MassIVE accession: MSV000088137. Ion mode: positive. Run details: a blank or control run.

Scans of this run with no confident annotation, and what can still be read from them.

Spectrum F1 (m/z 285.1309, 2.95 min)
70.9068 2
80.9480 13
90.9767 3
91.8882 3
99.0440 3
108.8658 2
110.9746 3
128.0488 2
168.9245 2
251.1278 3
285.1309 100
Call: Ion formula C12H22NaO6+; adduct and structure open. Another ion of the same compound would help confirm this.

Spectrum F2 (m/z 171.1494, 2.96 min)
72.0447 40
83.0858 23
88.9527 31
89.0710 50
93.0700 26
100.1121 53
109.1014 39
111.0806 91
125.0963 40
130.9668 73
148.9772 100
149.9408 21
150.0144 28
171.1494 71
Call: Likely formula C9H18N2O ([M+H]+, ion C9H19N2O+).
Fragment ions: 171.1494 precursor | 125.0963 C8H13O+ (loss of CH6N2) | 111.0806 C7H11O+ (loss of C2H8N2) | 109.1014 C8H13+ (loss of CH6N2O) | 100.1121 C6H14N+ (loss of C3H5NO) | 93.0700 C7H9+ (loss of C2H10N2O) | 89.0710 C3H9N2O+ (loss of C6H10) | 83.0858 C6H11+ (loss of C3H8N2O) | 72.0447 C3H6NO+ (loss of C6H13N)

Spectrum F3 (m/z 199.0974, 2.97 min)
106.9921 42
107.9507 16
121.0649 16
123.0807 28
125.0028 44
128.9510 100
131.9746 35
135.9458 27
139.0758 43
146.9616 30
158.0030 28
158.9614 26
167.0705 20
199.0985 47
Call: Neutral losses: CH4O to 167.0705, C2H4O2 to 139.0758. Small ions: 139.0758 C8H11O2+, 123.0807 C8H11O+, 121.0649 C8H9O+. No confident formula. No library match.

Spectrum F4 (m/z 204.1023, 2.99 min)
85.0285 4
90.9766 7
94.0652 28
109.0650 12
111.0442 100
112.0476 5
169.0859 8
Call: Likely formula C12H13NO2 ([M+H]+, ion C12H14NO2+).
Fragment ions: 111.0442 C6H7O2+ (loss of C6H7N) | 109.0650 C7H9O+ (loss of C5H5NO) | 94.0652 C6H8N+ | 85.0285 C4H5O2+
Structure candidates for C12H13NO2 [M+H]+, most likely first: 11% [5-(anilinomethyl)furan-2-yl]methanol, OCc1ccc(CNc2ccccc2)o1 | 89% not listed

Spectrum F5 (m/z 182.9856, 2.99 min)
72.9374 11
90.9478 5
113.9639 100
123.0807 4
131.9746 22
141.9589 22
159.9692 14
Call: Reads as inorganic or metal-containing ion.

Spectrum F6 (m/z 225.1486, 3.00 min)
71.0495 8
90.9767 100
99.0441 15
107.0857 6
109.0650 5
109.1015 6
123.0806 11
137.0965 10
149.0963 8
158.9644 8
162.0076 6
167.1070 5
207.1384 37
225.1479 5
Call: Likely formula C13H20O3 ([M+H]+, ion C13H21O3+). Much of the strong signal is not assigned to this ion.

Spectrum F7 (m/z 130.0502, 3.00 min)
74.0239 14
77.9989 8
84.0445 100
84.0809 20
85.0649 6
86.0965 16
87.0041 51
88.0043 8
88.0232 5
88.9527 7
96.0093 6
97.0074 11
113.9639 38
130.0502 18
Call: Likely formula C5H7NO3 ([M+H]+, ion C5H8NO3+).

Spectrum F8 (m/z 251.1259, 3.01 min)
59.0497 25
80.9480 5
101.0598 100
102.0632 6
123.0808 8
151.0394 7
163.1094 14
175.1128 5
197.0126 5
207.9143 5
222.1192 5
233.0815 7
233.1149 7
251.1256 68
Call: Small ions: 123.0808 C8H11O+, 101.0598 C5H9O2+, 59.0497 C3H7O+. No confident formula. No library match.

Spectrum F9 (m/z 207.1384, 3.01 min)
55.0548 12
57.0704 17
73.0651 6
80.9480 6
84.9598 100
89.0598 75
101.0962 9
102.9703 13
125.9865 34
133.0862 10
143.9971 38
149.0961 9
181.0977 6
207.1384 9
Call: Likely formula C13H18O2 ([M+H]+, ion C13H19O2+). Much of the strong signal is not assigned to this ion.

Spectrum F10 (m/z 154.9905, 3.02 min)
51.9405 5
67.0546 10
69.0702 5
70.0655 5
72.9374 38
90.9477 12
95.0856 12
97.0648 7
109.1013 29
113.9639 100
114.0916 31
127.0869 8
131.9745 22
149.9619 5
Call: Probably not a sample metabolite as such: iron adduct ion, FeC4H7N2O+.

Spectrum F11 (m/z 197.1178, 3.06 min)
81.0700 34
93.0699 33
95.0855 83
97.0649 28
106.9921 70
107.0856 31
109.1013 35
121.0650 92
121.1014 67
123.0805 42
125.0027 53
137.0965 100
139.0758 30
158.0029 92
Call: Neutral losses: C2H4O2 to 137.0965. Small ions: 139.0758 C8H11O2+, 137.0965 C9H13O+, 123.0805 C8H11O+, 121.1014 C9H13+, 121.0650 C8H9O+, 109.1013 C8H13+, 107.0856 C8H11+, 97.0649 C6H9O+, 95.0855 C7H11+, 93.0699 C7H9+, 81.0700 C6H9+. No confident formula. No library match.

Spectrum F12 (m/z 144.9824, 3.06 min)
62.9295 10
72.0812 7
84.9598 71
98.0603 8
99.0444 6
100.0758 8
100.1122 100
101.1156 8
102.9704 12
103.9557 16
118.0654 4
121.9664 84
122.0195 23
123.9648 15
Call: Reads as inorganic or metal-containing ion.

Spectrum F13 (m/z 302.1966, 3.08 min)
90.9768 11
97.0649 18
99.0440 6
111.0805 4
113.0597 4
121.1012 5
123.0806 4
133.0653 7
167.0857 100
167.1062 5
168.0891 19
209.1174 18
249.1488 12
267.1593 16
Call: Tentative composition C15H28NO5+. Much of the strong signal is not assigned to this ion.

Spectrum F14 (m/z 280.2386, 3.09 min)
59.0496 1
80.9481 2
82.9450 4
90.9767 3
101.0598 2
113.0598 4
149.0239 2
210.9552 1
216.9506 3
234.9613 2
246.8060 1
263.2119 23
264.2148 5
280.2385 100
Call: Neutral losses: NH3 to 263.2119. Candidate ion formulas, none certain: C16H30N3O+ 0.72. Top candidate: [M+H]+ of C16H29N3O. Under C16H30N3O+: main product ions: 263.2119 C16H27N2O+, 59.0496 C3H7O+. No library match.

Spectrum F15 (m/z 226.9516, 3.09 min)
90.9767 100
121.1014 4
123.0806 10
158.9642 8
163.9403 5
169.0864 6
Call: Reads as inorganic or metal-containing ion.

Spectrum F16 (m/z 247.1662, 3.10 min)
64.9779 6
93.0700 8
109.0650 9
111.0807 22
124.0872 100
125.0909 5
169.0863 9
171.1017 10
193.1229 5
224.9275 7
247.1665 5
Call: Tentative composition C12H19N6+. This spectrum alone may not be enough to confirm it.
Fragment ions: 247.1665 precursor | 124.0872 C6H10N3+ | 93.0700 C7H9+

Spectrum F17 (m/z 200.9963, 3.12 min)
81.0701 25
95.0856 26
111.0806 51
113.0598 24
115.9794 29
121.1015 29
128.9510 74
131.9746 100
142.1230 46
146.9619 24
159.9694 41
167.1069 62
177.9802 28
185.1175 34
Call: Reads as inorganic or metal-containing ion.

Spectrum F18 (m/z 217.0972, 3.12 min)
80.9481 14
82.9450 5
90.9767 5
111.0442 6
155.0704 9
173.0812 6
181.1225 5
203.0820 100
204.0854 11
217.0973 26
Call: Likely formula C12H12N2O2 ([M+H]+, ion C12H13N2O2+).
Fragment ions: 217.0973 precursor | 203.0820 C11H11N2O2+ (loss of CH2) | 111.0442 C6H7O2+
Structure candidates for C12H14N2O3 [M+H-H2O]+, most likely first: 14% 2-Methoxyidazoxan, COC1(C2=NCCN2)COc2ccccc2O1 | 86% not listed

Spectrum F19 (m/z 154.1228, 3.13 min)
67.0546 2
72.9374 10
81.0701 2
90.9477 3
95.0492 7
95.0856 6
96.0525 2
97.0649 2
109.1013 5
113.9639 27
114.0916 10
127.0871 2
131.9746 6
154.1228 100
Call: Tentative composition C9H16NO+.

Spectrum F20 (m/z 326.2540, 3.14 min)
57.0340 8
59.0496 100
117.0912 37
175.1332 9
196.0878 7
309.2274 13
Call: Likely PPG (5), CC(O)COC(C)COC(C)COC(C)COC(C)CO (C15H32O6, [M+NH4]+).
Fragment ions: 309.2274 C15H33O6+ (loss of NH3) | 175.1332 C9H19O3+ | 117.0912 C6H13O2+ | 59.0496 C3H7O+ | 57.0340 C3H5O+
Structure candidates for C15H32O6 [M+NH4]+, most likely first: 70% PPG (5), CC(O)COC(C)COC(C)COC(C)COC(C)CO | 9% OCCCOCCCOCCCOCCCOCCCO | 3% CC(O)COCC(C)OC(C)COCC(C)OC(C)CO | 18% not listed

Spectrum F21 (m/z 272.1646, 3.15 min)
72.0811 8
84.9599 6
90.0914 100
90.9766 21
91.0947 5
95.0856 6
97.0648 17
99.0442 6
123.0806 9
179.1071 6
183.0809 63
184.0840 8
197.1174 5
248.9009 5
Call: Likely formula C17H21NO2 ([M+H]+, ion C17H22NO2+). Class: Benzene and substituted derivatives.
Fragment ions: 183.0809 C13H11O+ (loss of C4H11NO) | 179.1071 C11H15O2+ (loss of C6H7N) | 123.0806 C8H11O+ | 99.0442 C5H7O2+ | 97.0648 C6H9O+ | 95.0856 C7H11+ | 90.0914 C4H12NO+ | 72.0811 C4H10N+
Structure candidates for C17H21NO2 [M+H]+, most likely first: 17% CN(C)CCOC(c1ccccc1)c1ccccc1O (in silico) | 83% not listed

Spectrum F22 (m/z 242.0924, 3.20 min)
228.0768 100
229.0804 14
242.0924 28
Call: Tentative composition C13H12N3O2+.
Fragment ions: 242.0924 precursor | 228.0768 C12H10N3O2+ (loss of CH2)

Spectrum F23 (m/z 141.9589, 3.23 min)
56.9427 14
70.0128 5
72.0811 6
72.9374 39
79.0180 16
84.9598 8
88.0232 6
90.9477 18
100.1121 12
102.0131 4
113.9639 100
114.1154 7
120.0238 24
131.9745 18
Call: Reads as inorganic or metal-containing ion.

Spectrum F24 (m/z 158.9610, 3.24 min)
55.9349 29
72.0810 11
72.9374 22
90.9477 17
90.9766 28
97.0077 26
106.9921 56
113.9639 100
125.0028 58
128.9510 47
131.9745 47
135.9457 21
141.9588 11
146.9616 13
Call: Reads as inorganic or metal-containing ion.

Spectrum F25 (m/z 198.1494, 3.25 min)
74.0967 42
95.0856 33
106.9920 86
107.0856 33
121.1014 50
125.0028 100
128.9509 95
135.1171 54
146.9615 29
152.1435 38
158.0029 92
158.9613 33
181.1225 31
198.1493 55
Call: Ion formula C11H20NO2+; adduct and structure open. Another ion of the same compound would help confirm this.
Fragment ions: 198.1493 precursor | 181.1225 C11H17O2+ (loss of NH3) | 152.1435 C10H18N+ (loss of CH2O2) | 135.1171 C10H15+ (loss of CH5NO2) | 121.1014 C9H13+ (loss of C2H7NO2) | 107.0856 C8H11+ (loss of C3H9NO2) | 95.0856 C7H11+ | 74.0967 C4H12N+

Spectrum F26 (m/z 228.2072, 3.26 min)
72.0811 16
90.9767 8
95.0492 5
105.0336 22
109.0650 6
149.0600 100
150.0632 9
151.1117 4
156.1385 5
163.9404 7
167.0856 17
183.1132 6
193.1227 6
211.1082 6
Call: Tentative composition C12H26N3O+. This spectrum alone may not be enough to confirm it. Much of the strong signal is not assigned to this ion.

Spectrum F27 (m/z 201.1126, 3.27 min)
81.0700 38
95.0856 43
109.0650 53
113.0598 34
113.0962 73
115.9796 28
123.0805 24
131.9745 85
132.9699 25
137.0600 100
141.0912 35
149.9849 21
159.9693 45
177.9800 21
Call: Neutral losses: C2H4O2 to 141.0912. Small ions: 141.0912 C8H13O2+, 123.0805 C8H11O+, 113.0962 C7H13O+, 113.0598 C6H9O2+, 109.0650 C7H9O+, 95.0856 C7H11+, 81.0700 C6H9+. No confident formula. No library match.

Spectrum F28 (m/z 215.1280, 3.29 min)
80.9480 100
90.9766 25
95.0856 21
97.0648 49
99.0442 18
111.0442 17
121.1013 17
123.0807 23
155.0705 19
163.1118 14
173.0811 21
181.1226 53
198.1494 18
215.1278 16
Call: Tentative composition C11H19O4+.

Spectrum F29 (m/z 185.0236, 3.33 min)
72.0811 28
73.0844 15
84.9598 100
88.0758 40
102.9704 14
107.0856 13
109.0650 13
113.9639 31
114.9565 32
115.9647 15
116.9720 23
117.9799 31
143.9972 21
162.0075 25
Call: Reads as inorganic or metal-containing ion. This scan alone may not settle the call.
